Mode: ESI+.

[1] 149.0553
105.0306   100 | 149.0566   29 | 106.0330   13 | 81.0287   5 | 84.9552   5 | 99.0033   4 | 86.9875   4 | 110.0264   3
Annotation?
Best ion formula, uncertain: C4H9N2O4+. A better scan would help confirm this. Eluted at 2 s.
Fragment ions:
- m/z 105.0306 C2H5N2O3+
- m/z 149.0566 C4H9N2O4+ (precursor)

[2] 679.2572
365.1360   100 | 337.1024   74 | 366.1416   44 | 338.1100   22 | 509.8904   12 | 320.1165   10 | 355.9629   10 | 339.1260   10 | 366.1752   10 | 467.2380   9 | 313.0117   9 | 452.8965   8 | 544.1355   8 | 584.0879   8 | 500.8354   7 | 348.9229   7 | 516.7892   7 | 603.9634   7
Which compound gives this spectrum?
Formula candidates: C26H48O18P+ (score 0.09, explains 74%). Eluted at 33 s.

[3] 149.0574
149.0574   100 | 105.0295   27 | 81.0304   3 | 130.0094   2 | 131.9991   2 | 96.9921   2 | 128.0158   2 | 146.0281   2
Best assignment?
Best ion formula, uncertain: C7H10NaO2+. Eluted at 38 s.
Fragment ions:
- m/z 81.0304 C3H6NaO+
- m/z 105.0295 C5H6NaO+
- m/z 149.0574 C7H10NaO2+ (precursor)

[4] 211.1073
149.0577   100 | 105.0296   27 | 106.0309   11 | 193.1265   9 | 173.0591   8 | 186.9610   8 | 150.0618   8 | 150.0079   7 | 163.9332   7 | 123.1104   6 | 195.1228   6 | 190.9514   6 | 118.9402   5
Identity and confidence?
Formula candidates: C10H15N2O3+ (score 0.11, explains 34%). Eluted at 41 s.

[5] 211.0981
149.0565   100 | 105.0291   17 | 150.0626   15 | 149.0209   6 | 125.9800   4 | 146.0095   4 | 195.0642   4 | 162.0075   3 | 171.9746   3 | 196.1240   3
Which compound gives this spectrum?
Ion formula C11H15O4+; adduct and structure open. A better scan would help confirm this. Much of the strong signal is not assigned to this ion. Eluted at 55 s.

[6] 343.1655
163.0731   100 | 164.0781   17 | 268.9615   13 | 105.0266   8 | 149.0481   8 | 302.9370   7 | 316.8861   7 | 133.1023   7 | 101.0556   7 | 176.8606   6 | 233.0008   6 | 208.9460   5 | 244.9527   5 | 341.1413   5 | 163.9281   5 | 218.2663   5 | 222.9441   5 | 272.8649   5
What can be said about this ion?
Best ion formula, uncertain: C19H23N2O4+. Eluted at 73 s.
Fragment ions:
- m/z 163.0731 C10H11O2+

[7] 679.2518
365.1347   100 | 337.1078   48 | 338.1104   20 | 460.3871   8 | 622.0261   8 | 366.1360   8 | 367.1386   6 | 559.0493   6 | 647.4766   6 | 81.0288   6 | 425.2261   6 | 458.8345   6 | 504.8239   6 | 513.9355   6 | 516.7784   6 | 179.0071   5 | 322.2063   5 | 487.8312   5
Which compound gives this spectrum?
Best ion formula, uncertain: C35H35N8O5S+. A better scan would help confirm this. Eluted at 81 s.
Structure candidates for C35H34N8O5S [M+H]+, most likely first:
- [C-]#[N+]C(=Cc1cc2c(s1)-c1ccc(N(C)CCOC(=O)NCc3ccc(COc4nc(N)nc5nc[nH]c45)cc3)cc1C2(C)C)C(=O)OC 7%
- COC(=O)C(C#N)=Cc1cc2c(s1)-c1ccc(N(C)CCOC(=O)NCc3ccc(COc4nc(N)nc5nc[nH]c45)cc3)cc1C2(C)C 3%
- not listed 90%

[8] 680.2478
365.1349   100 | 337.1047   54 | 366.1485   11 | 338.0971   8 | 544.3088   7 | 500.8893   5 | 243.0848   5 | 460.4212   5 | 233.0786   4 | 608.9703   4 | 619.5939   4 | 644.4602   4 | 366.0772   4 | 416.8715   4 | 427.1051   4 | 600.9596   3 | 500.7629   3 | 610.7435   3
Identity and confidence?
Formula candidates: C39H38NO10+ (score 0.17, explains 57%). Eluted at 92 s.

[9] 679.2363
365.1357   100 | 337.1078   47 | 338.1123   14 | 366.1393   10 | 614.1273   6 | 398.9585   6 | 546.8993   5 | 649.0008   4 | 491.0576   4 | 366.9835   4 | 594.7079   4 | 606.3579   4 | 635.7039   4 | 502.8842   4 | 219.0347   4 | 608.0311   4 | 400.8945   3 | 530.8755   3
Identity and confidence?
Best ion formula, uncertain: C35H35N8O5S+. A better scan would help confirm this. Eluted at 98 s.
Structure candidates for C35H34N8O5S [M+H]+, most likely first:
- [C-]#[N+]C(=Cc1cc2c(s1)-c1ccc(N(C)CCOC(=O)NCc3ccc(COc4nc(N)nc5nc[nH]c45)cc3)cc1C2(C)C)C(=O)OC 9%
- COC(=O)C(C#N)=Cc1cc2c(s1)-c1ccc(N(C)CCOC(=O)NCc3ccc(COc4nc(N)nc5nc[nH]c45)cc3)cc1C2(C)C 4%
- not listed 87%

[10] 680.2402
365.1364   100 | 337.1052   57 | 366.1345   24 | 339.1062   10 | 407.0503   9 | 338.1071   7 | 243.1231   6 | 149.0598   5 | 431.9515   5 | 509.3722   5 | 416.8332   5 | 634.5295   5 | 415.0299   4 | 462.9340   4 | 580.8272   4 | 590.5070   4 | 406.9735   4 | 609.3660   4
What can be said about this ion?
Formula candidates: C28H42NO18+ (score 0.31, explains 69%). Eluted at 122 s.

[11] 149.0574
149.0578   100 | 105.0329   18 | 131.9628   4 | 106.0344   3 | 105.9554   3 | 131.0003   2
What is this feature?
Best ion formula, uncertain: C7H10NaO2+. A better scan would help confirm this. Eluted at 129 s.

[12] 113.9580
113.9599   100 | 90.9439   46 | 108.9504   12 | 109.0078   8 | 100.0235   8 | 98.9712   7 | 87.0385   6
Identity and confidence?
Reads as inorganic or metal-containing ion. A better scan would help confirm this. Eluted at 132 s.

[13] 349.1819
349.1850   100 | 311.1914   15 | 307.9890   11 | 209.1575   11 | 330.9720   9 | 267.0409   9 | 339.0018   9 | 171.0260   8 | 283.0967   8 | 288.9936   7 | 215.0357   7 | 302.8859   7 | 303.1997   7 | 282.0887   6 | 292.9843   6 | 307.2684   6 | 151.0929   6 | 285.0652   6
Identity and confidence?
Best ion formula, uncertain: C14H30NaO8+. Another ion of the same compound would help confirm this. Eluted at 137 s.

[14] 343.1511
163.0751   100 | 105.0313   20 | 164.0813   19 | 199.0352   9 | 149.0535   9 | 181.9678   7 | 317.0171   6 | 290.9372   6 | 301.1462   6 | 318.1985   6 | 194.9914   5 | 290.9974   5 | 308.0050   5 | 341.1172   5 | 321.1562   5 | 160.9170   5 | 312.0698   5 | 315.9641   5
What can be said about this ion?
Likely Di(propylene glycol) dibenzoate, CC(COCC(C)OC(=O)c1ccccc1)OC(=O)c1ccccc1 (C20H22O5, [M+H]+). A better scan would help confirm this. Eluted at 152 s.
Structure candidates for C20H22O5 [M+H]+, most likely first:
- Di(propylene glycol) dibenzoate, CC(COCC(C)OC(=O)c1ccccc1)OC(=O)c1ccccc1 72%
- 2-(2-benzoyloxypropoxy)propyl benzoate, CC(COC(=O)c1ccccc1)OCC(C)OC(=O)c1ccccc1 5%
- 3-(3-benzoyloxypropoxy)propyl benzoate, O=C(OCCCOCCCOC(=O)c1ccccc1)c1ccccc1 5%
- not listed 18%
Fragment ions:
- m/z 105.0313 C7H5O+ benzoyl
- m/z 163.0751 C10H11O2+

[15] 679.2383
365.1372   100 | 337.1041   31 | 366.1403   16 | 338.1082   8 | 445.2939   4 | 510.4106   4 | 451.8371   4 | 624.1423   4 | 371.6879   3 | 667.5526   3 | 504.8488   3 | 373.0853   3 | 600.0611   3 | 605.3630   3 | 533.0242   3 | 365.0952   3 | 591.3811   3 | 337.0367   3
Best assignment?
Formula candidates: C29H43O18+ (score 0.12, explains 58%). Eluted at 164 s.

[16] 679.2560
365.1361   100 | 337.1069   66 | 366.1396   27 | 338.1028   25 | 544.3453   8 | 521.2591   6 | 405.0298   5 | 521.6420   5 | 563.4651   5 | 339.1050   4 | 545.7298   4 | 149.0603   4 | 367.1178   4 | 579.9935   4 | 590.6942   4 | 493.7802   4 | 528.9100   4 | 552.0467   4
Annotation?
Best ion formula, uncertain: C38H40NaO10+. Another ion of the same compound would help confirm this. Eluted at 170 s.
Fragment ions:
- m/z 149.0603 C9H9O2+
- m/z 367.1178 C21H19O6+

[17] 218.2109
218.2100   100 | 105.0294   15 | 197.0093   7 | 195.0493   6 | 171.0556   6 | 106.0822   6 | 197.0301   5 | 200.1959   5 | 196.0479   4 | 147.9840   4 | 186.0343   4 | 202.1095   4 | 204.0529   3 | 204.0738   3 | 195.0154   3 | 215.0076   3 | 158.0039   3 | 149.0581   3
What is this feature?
Best ion formula, uncertain: C12H28NO2+. A better scan would help confirm this. Eluted at 173 s.

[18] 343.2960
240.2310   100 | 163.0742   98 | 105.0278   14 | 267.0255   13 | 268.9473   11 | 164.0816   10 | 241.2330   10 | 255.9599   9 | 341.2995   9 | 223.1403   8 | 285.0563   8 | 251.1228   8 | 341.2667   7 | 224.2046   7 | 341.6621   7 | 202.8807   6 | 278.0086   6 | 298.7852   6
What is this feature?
Ion formula C19H39N2O3+; adduct and structure open. Likely class: Carboxylic acids and derivatives. A better scan would help confirm this. Eluted at 220 s.
Fragment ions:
- m/z 105.0278 C2H5N2O3+
- m/z 163.0742 C10H11O2+
- m/z 240.2310 C15H30NO+

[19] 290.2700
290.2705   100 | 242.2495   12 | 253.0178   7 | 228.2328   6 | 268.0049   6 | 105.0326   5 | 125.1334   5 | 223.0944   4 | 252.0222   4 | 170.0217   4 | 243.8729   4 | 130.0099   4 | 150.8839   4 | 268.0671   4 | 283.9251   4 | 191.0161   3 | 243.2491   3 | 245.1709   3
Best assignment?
Best ion formula, uncertain: C16H36NO3+. A better scan would help confirm this. Eluted at 228 s.

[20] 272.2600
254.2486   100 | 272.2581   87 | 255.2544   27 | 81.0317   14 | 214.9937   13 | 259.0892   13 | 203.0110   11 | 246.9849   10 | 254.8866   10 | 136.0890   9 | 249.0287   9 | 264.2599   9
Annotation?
Best ion formula, uncertain: C16H34NO2+. Eluted at 231 s.
Structure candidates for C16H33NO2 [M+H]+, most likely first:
- 3-dehydrohexadecasphinganine, CCCCCCCCCCCCCC(=O)C(N)CO 15%
- not listed 85%
Fragment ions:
- m/z 81.0317 C5H5O+
- m/z 254.2486 C16H32NO+
- m/z 272.2581 C16H34NO2+ (precursor)

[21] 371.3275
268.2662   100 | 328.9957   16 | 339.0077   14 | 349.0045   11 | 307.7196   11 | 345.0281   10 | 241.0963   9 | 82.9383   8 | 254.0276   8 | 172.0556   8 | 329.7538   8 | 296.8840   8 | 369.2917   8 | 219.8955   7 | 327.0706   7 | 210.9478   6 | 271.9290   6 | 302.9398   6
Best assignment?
Ion formula C21H43N2O3+; adduct and structure open. A better scan would help confirm this. Much of the strong signal is not assigned to this ion. Eluted at 242 s.

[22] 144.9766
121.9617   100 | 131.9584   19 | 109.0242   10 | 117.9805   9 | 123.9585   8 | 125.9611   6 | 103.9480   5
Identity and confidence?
Reads as inorganic or metal-containing ion. A better scan would help confirm this. Eluted at 272 s.

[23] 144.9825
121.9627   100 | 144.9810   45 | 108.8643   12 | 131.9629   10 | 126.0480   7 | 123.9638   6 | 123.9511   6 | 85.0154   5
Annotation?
Best ion formula, uncertain: C5H2N2NaS+. A better scan would help confirm this. Much of the strong signal is not assigned to this ion. Eluted at 274 s.

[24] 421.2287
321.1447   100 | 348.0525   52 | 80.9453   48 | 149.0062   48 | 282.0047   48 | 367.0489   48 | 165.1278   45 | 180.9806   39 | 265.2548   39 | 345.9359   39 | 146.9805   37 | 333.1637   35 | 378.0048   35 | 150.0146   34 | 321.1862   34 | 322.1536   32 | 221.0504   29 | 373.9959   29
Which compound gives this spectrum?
Best ion formula, uncertain: C18H39NaO7P+. A better scan would help confirm this. Eluted at 276 s.

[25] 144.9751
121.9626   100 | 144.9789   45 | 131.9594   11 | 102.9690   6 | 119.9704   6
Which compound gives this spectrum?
Reads as inorganic or metal-containing ion. A better scan would help confirm this. Eluted at 292 s.

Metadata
MS platform: maXis
Run type: blank
Title: DrugMetabolism
Accession: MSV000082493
